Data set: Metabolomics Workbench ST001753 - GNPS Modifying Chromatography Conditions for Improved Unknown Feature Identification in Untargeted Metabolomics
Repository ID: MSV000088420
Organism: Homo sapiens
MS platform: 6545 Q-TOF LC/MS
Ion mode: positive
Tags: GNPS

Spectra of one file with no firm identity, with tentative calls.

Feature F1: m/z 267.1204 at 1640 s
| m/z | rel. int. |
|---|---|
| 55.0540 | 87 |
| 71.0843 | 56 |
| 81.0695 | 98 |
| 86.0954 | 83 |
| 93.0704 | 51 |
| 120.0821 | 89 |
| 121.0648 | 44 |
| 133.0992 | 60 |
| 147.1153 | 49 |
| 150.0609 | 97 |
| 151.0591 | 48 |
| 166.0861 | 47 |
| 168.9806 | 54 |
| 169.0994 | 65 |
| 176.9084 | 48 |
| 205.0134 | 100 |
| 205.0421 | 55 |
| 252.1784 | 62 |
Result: Small ions: 81.0695 C6H9+, 55.0540 C4H7+. No confident formula. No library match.

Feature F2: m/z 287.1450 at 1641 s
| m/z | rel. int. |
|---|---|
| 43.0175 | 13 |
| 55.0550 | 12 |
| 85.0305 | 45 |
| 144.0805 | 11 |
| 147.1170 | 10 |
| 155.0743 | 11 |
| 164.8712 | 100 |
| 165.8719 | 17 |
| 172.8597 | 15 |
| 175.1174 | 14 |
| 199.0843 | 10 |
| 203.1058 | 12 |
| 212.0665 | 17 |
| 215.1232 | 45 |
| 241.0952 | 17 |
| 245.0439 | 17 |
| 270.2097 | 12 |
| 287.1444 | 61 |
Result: Small ions: 147.1170 C11H15+, 43.0175 C2H3O+. No confident formula. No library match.

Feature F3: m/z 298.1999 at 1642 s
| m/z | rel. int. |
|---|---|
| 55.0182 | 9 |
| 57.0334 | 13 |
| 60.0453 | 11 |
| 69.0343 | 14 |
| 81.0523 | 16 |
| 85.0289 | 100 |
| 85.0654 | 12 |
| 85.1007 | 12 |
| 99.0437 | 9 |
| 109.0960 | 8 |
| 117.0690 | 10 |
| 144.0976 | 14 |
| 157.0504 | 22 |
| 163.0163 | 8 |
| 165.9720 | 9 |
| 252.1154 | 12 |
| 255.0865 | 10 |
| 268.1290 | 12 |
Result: Small ions: 99.0437 C5H7O2+, 85.1007 C6H13+, 57.0334 C3H5O+, 55.0182 C3H3O+. No confident formula. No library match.

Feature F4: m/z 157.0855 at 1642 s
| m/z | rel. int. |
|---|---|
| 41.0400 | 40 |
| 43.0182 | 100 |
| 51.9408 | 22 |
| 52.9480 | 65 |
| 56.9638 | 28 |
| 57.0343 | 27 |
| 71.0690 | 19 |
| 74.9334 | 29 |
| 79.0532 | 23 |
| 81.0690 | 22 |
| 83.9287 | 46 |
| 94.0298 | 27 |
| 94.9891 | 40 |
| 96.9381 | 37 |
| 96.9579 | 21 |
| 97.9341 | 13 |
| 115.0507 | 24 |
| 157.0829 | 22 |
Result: Small ions: 43.0182 C2H3O+. No confident formula. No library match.

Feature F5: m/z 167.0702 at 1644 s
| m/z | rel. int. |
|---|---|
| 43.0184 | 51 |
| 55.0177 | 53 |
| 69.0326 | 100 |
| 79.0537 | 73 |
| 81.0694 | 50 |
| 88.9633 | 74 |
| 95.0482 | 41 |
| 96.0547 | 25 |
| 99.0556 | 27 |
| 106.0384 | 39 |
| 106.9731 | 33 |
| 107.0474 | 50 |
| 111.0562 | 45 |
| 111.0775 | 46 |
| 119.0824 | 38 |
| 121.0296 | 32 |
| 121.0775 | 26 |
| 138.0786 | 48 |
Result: Neutral losses: C3H2O3 to 81.0694. Small ions: 99.0556 C4H7N2O+, 81.0694 C6H9+, 79.0537 C6H7+, 55.0177 C3H3O+. No confident formula. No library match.

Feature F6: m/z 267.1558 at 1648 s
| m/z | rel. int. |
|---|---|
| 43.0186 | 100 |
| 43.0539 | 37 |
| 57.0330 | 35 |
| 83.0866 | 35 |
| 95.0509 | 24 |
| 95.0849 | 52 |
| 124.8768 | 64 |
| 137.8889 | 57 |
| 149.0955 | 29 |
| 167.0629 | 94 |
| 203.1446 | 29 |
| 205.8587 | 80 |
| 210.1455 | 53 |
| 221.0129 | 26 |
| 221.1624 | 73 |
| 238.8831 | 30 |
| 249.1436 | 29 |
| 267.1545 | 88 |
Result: Small ions: 57.0330 C3H5O+, 43.0539 C3H7+. No confident formula. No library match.

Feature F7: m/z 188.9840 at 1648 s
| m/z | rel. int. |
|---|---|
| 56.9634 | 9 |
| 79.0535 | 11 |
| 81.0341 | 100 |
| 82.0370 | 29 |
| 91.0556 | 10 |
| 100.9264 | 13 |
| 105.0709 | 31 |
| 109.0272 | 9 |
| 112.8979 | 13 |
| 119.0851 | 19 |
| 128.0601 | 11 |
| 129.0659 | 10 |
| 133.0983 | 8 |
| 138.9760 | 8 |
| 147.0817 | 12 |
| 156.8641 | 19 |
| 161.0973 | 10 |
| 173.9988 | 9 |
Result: No confident formula. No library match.

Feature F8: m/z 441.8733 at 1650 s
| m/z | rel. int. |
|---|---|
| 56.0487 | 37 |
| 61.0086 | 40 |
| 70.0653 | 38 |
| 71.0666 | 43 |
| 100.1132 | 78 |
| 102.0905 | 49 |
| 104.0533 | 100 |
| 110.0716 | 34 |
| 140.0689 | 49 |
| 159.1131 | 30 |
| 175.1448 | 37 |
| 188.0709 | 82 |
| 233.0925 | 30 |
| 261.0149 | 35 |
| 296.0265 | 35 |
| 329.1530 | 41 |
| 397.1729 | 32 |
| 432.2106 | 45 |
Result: Small ions: 110.0716 C5H8N3+, 70.0653 C4H8N+. Commonly read as 110.0716 (histidine immonium), 70.0653 (proline immonium), though other structures fit. No confident formula. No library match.

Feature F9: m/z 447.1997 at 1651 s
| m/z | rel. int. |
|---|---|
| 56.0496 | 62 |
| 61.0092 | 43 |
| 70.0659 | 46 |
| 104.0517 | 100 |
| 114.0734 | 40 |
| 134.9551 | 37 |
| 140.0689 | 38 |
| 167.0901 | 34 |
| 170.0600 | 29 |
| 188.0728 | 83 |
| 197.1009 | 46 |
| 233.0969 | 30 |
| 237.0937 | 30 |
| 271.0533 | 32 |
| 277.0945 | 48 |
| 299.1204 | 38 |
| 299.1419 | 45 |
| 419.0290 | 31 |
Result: Small ions: 56.0496 C3H6N+. No confident formula. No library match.

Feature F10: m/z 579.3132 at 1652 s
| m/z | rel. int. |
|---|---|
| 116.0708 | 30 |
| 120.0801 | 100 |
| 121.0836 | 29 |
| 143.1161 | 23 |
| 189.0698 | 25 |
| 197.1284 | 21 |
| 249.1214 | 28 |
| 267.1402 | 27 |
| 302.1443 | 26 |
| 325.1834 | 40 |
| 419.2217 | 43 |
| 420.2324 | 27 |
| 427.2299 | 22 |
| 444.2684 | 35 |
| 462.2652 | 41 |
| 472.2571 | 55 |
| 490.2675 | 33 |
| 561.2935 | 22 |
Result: Small ions: 120.0801 C8H10N+, 116.0708 C5H10NO2+. Commonly read as 120.0801 (phenylalanine immonium), though other structures fit. No confident formula. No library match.

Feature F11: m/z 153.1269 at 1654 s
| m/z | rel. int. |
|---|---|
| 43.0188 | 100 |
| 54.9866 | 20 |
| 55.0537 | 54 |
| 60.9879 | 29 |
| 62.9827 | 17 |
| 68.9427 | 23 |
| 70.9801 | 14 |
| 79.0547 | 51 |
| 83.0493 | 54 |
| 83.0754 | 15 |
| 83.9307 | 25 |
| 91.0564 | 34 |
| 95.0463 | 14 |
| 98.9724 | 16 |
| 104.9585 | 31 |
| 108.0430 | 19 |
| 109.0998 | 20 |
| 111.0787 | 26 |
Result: Neutral losses: C3H6 to 111.0787. Small ions: 83.0493 C5H7O+, 55.0537 C4H7+. No confident formula. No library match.

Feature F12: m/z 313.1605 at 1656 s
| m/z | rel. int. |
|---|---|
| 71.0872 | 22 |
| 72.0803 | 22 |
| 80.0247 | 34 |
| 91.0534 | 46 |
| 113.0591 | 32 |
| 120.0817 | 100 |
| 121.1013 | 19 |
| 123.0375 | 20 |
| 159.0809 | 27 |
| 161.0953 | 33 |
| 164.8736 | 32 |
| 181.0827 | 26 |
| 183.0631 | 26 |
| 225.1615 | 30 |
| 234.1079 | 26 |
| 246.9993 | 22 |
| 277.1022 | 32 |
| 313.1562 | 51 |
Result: Small ions: 121.1013 C9H13+, 113.0591 C6H9O2+, 80.0247 C3H2N3+, 72.0803 C4H10N+. No confident formula. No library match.

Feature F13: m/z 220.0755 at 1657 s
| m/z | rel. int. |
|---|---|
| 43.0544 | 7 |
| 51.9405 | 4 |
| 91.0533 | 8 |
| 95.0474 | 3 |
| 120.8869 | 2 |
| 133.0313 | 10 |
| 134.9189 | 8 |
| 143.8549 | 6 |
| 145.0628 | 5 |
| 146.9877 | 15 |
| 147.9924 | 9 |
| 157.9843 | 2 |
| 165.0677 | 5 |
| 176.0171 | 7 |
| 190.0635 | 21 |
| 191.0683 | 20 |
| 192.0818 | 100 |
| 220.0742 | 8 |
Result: Neutral losses: CH2O to 190.0635. Small ions: 43.0544 C3H7+. No confident formula. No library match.

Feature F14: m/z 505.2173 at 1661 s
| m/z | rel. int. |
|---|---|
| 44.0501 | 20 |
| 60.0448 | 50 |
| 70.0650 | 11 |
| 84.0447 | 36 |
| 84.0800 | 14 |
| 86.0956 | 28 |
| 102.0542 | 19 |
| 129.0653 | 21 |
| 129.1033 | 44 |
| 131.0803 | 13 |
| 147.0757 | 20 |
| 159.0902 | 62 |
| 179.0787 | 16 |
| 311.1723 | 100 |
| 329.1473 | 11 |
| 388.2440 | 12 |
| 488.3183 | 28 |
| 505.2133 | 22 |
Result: Small ions: 129.0653 C5H9N2O2+, 84.0447 C4H6NO+, 70.0650 C4H8N+. Commonly read as 84.0447 (glutamate or glutamine fragment), though other structures fit. No confident formula. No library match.

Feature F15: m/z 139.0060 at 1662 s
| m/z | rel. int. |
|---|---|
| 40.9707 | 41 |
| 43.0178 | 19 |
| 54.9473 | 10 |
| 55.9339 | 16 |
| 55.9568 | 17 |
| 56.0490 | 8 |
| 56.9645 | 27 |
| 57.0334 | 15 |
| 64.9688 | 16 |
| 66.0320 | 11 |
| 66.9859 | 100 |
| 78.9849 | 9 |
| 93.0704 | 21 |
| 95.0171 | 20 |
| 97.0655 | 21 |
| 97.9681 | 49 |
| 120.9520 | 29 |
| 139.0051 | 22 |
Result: Ion formula probably C3H7O4S+. This scan alone may not settle the call.

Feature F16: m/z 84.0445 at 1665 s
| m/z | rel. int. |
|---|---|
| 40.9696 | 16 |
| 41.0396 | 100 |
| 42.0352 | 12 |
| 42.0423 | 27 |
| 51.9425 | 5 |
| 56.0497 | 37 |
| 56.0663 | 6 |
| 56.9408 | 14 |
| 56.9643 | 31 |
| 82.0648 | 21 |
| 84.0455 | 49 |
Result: Ion formula probably C4H6NO+. The call may need more than this one scan.

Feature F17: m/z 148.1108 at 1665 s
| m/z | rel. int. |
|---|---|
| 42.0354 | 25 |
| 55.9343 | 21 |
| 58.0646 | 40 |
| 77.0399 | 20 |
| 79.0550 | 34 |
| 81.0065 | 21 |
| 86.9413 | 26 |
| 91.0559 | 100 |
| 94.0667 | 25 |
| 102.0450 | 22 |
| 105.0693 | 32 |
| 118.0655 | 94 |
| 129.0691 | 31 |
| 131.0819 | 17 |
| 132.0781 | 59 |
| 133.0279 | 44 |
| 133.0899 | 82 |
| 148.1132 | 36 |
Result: Small ions: 105.0693 C8H9+, 58.0646 C3H8N+. No confident formula. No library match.

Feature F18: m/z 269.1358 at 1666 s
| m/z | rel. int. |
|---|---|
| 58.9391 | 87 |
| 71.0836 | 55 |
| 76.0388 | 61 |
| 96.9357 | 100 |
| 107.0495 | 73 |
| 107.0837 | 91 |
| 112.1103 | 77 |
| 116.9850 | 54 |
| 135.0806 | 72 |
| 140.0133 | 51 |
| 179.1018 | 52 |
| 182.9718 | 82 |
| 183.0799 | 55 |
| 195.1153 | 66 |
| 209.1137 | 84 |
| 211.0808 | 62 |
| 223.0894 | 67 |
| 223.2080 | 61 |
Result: Neutral losses: C2H4O2 to 209.1137, C6H10O5 to 107.0837. Small ions: 76.0388 C2H6NO2+. No confident formula. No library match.

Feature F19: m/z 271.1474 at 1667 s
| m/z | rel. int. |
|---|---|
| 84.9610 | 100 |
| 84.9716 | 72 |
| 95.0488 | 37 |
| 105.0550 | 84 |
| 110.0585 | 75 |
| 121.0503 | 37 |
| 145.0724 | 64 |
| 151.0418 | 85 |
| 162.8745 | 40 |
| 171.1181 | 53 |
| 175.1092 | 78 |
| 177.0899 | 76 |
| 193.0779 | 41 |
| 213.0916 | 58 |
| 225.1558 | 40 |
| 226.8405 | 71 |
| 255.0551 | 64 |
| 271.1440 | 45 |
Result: Small ions: 95.0488 C6H7O+. No confident formula. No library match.

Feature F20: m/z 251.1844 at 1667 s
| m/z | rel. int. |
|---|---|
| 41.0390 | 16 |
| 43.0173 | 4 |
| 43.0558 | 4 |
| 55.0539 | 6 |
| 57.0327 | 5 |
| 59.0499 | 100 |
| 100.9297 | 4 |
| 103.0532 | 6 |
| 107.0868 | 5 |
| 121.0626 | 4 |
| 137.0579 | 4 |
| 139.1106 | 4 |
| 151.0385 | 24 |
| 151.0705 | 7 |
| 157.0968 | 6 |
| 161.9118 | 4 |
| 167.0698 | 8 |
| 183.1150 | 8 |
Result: Small ions: 55.0539 C4H7+, 41.0390 C3H5+. No confident formula. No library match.

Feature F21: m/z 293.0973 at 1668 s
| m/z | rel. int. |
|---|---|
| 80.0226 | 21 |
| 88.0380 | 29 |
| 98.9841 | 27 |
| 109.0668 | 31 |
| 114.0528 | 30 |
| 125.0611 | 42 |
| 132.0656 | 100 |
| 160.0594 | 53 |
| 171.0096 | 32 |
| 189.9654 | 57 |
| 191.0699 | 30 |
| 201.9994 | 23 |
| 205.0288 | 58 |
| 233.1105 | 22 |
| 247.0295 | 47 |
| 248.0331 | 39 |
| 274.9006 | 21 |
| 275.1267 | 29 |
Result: Small ions: 132.0656 C5H10NO3+. No confident formula. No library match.

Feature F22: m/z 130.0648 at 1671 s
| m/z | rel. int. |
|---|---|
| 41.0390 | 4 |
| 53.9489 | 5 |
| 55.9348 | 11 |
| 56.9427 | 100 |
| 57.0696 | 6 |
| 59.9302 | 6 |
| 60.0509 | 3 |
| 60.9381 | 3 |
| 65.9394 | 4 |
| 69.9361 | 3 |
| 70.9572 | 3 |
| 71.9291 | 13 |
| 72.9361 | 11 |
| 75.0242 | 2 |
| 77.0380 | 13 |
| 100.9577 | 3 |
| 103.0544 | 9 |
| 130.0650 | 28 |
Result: Small ions: 103.0544 C8H7+, 77.0380 C6H5+. No confident formula. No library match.

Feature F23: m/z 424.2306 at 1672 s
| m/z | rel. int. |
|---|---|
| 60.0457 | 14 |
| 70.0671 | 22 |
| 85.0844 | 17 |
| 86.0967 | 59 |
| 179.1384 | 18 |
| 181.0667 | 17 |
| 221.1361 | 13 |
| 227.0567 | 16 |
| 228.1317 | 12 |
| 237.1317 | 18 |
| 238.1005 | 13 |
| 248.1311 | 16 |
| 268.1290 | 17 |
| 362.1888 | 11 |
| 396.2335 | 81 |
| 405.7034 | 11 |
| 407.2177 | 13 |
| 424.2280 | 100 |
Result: Small ions: 86.0967 C5H12N+. Commonly read as 86.0967 (leucine or isoleucine immonium), though other structures fit. No confident formula. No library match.

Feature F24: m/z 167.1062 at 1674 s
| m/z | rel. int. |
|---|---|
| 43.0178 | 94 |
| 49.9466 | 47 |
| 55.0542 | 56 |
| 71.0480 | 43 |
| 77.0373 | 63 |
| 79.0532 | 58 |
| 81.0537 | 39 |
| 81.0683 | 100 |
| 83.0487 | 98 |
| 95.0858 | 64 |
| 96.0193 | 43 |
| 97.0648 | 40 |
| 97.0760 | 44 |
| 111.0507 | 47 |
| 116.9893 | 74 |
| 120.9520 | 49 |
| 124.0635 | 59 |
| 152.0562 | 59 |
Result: Small ions: 97.0760 C5H9N2+, 97.0648 C6H9O+, 96.0193 C3H2N3O+, 95.0858 C7H11+, 83.0487 C5H7O+, 55.0542 C4H7+, 43.0178 C2H3O+. No confident formula. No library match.

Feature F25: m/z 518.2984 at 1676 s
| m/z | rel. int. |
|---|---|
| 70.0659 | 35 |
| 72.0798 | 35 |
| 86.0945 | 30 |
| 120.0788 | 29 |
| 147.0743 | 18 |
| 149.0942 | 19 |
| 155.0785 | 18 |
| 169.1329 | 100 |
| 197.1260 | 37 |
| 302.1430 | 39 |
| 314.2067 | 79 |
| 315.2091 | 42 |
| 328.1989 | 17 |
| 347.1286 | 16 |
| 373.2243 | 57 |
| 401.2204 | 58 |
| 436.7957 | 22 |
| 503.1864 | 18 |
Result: Small ions: 169.1329 C9H17N2O+. No confident formula. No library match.
